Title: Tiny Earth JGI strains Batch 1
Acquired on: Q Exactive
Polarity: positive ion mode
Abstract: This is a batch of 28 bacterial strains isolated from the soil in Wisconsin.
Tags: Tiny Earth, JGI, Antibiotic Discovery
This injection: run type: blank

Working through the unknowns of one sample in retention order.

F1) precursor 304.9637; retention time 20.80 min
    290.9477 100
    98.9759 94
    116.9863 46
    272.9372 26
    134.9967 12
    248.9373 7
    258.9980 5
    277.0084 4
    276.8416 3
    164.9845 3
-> Likely inorganic or metal-containing ion.

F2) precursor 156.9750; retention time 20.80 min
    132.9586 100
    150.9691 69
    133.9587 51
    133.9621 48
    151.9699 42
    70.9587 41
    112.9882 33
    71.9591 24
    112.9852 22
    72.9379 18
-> Likely inorganic or metal-containing ion.

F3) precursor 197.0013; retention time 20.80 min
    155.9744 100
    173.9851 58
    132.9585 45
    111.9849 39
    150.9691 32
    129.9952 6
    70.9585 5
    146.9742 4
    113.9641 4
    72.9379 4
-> Likely inorganic or metal-containing ion.

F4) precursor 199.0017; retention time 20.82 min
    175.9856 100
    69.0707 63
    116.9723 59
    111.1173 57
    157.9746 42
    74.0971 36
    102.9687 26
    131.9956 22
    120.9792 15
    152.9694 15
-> No formula scored well. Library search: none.

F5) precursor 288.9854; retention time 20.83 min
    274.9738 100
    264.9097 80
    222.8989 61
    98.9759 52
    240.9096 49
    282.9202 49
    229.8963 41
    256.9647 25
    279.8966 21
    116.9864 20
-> Likely inorganic or metal-containing ion.

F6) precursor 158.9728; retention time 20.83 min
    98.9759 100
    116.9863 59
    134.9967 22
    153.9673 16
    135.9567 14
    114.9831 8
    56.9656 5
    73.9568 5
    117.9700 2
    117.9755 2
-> Likely inorganic or metal-containing ion.

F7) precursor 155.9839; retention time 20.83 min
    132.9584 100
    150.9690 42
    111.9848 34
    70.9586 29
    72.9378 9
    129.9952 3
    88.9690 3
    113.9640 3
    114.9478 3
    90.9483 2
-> Likely inorganic or metal-containing ion.

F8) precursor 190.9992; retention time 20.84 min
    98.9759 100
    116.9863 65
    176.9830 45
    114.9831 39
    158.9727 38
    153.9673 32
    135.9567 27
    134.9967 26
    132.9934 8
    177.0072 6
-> Likely inorganic or metal-containing ion.
